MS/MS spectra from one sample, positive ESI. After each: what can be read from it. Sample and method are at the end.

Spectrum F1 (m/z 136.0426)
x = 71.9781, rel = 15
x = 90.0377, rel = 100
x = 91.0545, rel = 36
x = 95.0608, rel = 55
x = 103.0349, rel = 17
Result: Losses from the precursor: CH2O2 to 90.0377. No confident formula. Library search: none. The spectrum may be mixed. Observed at 15.1 min. Collision energy 35.

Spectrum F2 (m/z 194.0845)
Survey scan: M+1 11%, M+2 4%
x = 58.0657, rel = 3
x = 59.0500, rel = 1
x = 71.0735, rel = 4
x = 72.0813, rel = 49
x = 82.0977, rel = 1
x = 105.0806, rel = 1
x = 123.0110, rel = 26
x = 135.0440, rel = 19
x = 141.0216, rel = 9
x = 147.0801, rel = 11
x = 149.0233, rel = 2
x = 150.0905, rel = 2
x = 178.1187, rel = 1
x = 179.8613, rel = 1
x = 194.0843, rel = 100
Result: [M+H-H2O]+ of C7H17NO4S; a weak lead is 3-[2-hydroxypropyl(methyl)amino]propane-1-sulfonic acid, CC(O)CN(C)CCCS(=O)(=O)O or something close to it. (p = 0.50). Observed at 15.4 min. Collision energy 35.
Structure candidates for C7H17NO4S [M+H-H2O]+, most likely first: 3-[2-hydroxypropyl(methyl)amino]propane-1-sulfonic acid, CC(O)CN(C)CCCS(=O)(=O)O (27%); C[N+](C)(CCO)CCCS(=O)(=O)[O-] (3%); something else (70%)
Peak assignments: 194.0843: precursor; 123.0110: C3H7O3S+ (loss of C4H9N); 72.0813: C4H10N+; 58.0657: C3H8N+

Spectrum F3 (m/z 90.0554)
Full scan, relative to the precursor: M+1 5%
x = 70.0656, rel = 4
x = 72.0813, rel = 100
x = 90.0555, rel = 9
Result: Ion formula C3H8NO2+; adduct and structure open. Some main peaks are unassigned, so the spectrum may be mixed. Observed at 15.0 min. Collision energy 35.

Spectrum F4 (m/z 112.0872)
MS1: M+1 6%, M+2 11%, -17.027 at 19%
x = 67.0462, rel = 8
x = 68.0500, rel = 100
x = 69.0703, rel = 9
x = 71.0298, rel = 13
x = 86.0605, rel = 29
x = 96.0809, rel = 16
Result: Likely formula C5H9N3 ([M+H]+, ion C5H10N3+). (p = 0.82). Observed at 15.1 min. Collision energy 35.
Structure candidates for C5H9N3 [M+H]+, most likely first: Histamine, NCCc1c[nH]cn1 (24%); something else (76%)
Peak assignments: 68.0500: C4H6N+ (loss of CH4N2)

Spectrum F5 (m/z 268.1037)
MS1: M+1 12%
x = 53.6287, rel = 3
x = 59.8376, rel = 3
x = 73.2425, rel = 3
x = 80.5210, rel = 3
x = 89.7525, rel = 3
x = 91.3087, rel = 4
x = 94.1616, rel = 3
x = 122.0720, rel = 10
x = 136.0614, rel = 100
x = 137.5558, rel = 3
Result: Ion formula C10H14N5O4+; adduct and structure open. (p = 0.99). Observed at 14.6 min. Collision energy 35.
Peak assignments: 136.0614: C5H6N5+; 122.0720: C6H8N3+

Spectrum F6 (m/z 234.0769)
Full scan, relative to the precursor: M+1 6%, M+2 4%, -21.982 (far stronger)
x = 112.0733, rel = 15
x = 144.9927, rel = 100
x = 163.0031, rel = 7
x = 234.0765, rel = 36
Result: Likely formula C7H17NO4S ([M+Na]+, ion C7H17NNaO4S+). Likely class: Organic sulfonic acids and derivatives. (p = 0.87). Observed at 15.2 min. Collision energy 35.
Structure candidates for C7H17NO4S [M+Na]+, most likely first: C[N+](C)(CCO)CCCS(=O)(=O)[O-] (32%); something else (68%)
Peak assignments: 234.0765: precursor; 163.0031: C3H8NaO4S+ (loss of C4H9N); 144.9927: C3H6NaO3S+ (loss of C4H11NO); 112.0733: C4H11NNaO+

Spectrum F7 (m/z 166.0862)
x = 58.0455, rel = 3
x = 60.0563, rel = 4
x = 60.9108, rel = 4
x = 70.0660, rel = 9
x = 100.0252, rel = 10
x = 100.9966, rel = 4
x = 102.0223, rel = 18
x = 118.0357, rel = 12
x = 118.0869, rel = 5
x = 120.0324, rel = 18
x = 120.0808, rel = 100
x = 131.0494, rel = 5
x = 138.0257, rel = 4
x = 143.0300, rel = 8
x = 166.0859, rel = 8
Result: Likely formula C9H11NO2 ([M+H]+, ion C9H12NO2+). (p = 0.89) The spectrum may be mixed. Observed at 14.6 min. Collision energy 35.
Structure candidates for C9H11NO2 [M+H]+, most likely first: Phenylalanine, NC(Cc1ccccc1)C(=O)O (15%); something else (85%)
Peak assignments: 166.0859: precursor; 131.0494: C9H7O+ (loss of H2O + NH3); 120.0808: C8H10N+ (loss of CH2O2); 70.0660: C4H8N+ (loss of C5H4O2)

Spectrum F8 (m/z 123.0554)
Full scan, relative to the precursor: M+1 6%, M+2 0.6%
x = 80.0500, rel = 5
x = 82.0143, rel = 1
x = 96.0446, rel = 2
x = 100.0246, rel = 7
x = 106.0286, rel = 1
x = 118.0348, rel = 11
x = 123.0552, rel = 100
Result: Best ion formula, uncertain: C6H7N2O+. Observed at 15.3 min. Collision energy 35.

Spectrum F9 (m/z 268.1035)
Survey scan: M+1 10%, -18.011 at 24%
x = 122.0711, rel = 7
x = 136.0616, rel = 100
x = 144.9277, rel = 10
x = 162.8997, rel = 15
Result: Likely formula C10H13N5O4 ([M+H]+, ion C10H14N5O4+). (p = 0.72). Observed at 15.8 min. Collision energy 35.
Structure candidates for C10H13N5O4 [M+H]+, most likely first: Adenosine, Nc1ncnc2c1ncn2C1OC(CO)C(O)C1O (27%); something else (73%)
Peak assignments: 136.0616: C5H6N5+; 122.0711: C6H8N3+

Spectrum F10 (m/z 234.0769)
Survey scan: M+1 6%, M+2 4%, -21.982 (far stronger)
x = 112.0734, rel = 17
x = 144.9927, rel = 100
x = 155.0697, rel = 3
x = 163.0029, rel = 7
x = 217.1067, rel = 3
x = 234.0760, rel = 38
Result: Likely formula C7H17NO4S ([M+Na]+, ion C7H17NNaO4S+). Likely class: Organic sulfonic acids and derivatives. (p = 0.87). Observed at 14.6 min. Collision energy 35.
Structure candidates for C7H17NO4S [M+Na]+, most likely first: C[N+](C)(CCO)CCCS(=O)(=O)[O-] (32%); something else (68%)
Peak assignments: 234.0760: precursor; 163.0029: C3H8NaO4S+ (loss of C4H9N); 144.9927: C3H6NaO3S+ (loss of C4H11NO); 112.0734: C4H11NNaO+

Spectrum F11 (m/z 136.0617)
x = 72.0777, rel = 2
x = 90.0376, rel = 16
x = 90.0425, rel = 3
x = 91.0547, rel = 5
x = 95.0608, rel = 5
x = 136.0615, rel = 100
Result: Best ion formula, uncertain: C5H6N5+. The spectrum may be mixed. Observed at 15.1 min. Collision energy 35.

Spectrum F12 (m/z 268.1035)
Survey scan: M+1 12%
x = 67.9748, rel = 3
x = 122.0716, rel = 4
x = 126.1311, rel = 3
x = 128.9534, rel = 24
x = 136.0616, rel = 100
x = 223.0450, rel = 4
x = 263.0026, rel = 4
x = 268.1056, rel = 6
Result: [M+H]+ of C10H13N5O4; a weak lead is Adenosine, Nc1ncnc2c1ncn2C1OC(CO)C(O)C1O or something close to it. (p = 0.58). Observed at 15.4 min. Collision energy 35.
Structure candidates for C10H13N5O4 [M+H]+, most likely first: Adenosine, Nc1ncnc2c1ncn2C1OC(CO)C(O)C1O (32%); something else (68%)
Peak assignments: 268.1056: precursor; 136.0616: C5H6N5+; 122.0716: C6H8N3+

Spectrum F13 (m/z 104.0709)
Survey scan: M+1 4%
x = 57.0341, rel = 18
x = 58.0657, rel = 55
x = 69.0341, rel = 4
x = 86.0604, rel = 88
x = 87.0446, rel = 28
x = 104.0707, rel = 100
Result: [M+H]+ of C4H9NO2; a weak lead is 3-aminoisobutanoic acid, CC(CN)C(=O)O or something close to it. (p = 0.57). Observed at 15.4 min. Collision energy 35.
Structure candidates for C4H9NO2 [M+H]+, most likely first: 3-aminoisobutanoic acid, CC(CN)C(=O)O (24%); something else (76%)
Peak assignments: 104.0707: precursor; 87.0446: C4H7O2+ (loss of NH3); 86.0604: C4H8NO+ (loss of H2O); 69.0341: C4H5O+ (loss of H2O + NH3); 58.0657: C3H8N+ (loss of CH2O2); 57.0341: C3H5O+ (loss of CH5NO)

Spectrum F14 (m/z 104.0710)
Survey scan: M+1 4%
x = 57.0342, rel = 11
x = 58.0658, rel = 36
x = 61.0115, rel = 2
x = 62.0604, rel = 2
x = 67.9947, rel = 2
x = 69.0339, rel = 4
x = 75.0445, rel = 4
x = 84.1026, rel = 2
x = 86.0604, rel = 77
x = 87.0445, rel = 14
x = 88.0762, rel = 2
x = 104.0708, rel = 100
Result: [M+H]+ of C4H9NO2; a weak lead is 3-aminoisobutanoic acid, CC(CN)C(=O)O or something close to it. (p = 0.68). Observed at 14.6 min. Collision energy 35.
Structure candidates for C4H9NO2 [M+H]+, most likely first: 3-aminoisobutanoic acid, CC(CN)C(=O)O (39%); something else (61%)
Peak assignments: 104.0708: precursor; 87.0445: C4H7O2+ (loss of NH3); 86.0604: C4H8NO+ (loss of H2O); 75.0445: C3H7O2+ (loss of CH3N); 69.0339: C4H5O+ (loss of H2O + NH3); 58.0658: C3H8N+ (loss of CH2O2); 57.0342: C3H5O+ (loss of CH5NO)

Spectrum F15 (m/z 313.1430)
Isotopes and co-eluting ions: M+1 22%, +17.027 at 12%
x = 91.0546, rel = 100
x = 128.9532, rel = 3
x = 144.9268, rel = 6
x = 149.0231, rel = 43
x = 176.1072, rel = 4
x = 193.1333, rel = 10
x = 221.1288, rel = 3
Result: [M+H]+ of C19H20O4; a weak lead is Benzyl butyl phthalate, CCCCOC(=O)c1ccccc1C(=O)OCc1ccccc1 or something close to it. This spectrum alone may not be enough to confirm it. (p = 0.59). Observed at 15.4 min. Collision energy 35.
Structure candidates for C19H20O4 [M+H]+, most likely first: Benzyl butyl phthalate, CCCCOC(=O)c1ccccc1C(=O)OCc1ccccc1 (59%); something else (41%)
Peak assignments: 149.0231: C8H5O3+; 91.0546: C7H7+

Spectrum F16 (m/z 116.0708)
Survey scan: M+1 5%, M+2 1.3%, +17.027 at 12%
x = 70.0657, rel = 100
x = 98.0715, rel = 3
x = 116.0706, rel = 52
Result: Tentatively Proline, O=C(O)C1CCCN1 (C5H9NO2, [M+H]+). Likely class: Carboxylic acids and derivatives. (p = 0.64). Observed at 15.3 min. Collision energy 35.
Structure candidates for C5H9NO2 [M+H]+, most likely first: Proline, O=C(O)C1CCCN1 (64%); something else (36%)
Peak assignments: 116.0706: precursor; 70.0657: C4H8N+ (loss of CH2O2)

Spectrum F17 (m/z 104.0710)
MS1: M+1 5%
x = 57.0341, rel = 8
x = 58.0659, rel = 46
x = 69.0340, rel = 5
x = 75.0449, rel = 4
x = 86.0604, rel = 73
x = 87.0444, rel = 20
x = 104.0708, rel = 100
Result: [M+H]+ of C4H9NO2; a weak lead is 3-aminoisobutanoic acid, CC(CN)C(=O)O or something close to it. (p = 0.68). Observed at 15.8 min. Collision energy 35.
Structure candidates for C4H9NO2 [M+H]+, most likely first: 3-aminoisobutanoic acid, CC(CN)C(=O)O (39%); something else (61%)
Peak assignments: 104.0708: precursor; 87.0444: C4H7O2+ (loss of NH3); 86.0604: C4H8NO+ (loss of H2O); 75.0449: C3H7O2+ (loss of CH3N); 69.0340: C4H5O+ (loss of H2O + NH3); 58.0659: C3H8N+ (loss of CH2O2); 57.0341: C3H5O+ (loss of CH5NO)

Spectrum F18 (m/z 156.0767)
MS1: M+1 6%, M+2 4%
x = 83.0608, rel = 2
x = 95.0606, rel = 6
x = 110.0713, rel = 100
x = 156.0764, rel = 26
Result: Likely histidine, NC(Cc1c[nH]cn1)C(=O)O or a close isomer (C6H9N3O2, [M+H]+). Likely class: Carboxylic acids and derivatives. (p = 0.78). Observed at 15.3 min. Collision energy 35.
Structure candidates for C6H9N3O2 [M+H]+, most likely first: histidine, NC(Cc1c[nH]cn1)C(=O)O (49%); something else (51%)
Peak assignments: 156.0764: precursor; 110.0713: C5H8N3+ (loss of CH2O2); 95.0606: C5H7N2+ (loss of CH3NO2)

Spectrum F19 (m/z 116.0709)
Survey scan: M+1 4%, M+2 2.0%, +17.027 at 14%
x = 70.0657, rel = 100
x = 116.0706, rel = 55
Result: Likely formula C5H9NO2 ([M+H]+, ion C5H10NO2+). Likely class: Carboxylic acids and derivatives. (p = 0.77). Observed at 14.5 min. Collision energy 35.
Structure candidates for C5H9NO2 [M+H]+, most likely first: Proline, O=C(O)C1CCCN1 (32%); something else (68%)
Peak assignments: 116.0706: precursor; 70.0657: C4H8N+ (loss of CH2O2)

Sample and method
Source: Saccharomyces cerevisiae
Instrument: Thermo Q Exactive Orbitrap
Preparation in this study: Cells washed with ammonium acetate, extracted in 80% methanol at -80C, dried and reconstituted in 50% acetonitrile; HILIC (ZIC-pHILIC, pH 9.7) on Vanquish UHPLC with Q Exactive, polarity switching, full scan 70-1000.
Run details: extract: 80% methanol; genotype: wild type; medium: yeast Synthetic Complete Medium; material: yeast cells
Dataset: A pathogenic role for histone H3 copper reductase activity in a yeast model of Friedreich’s Ataxia
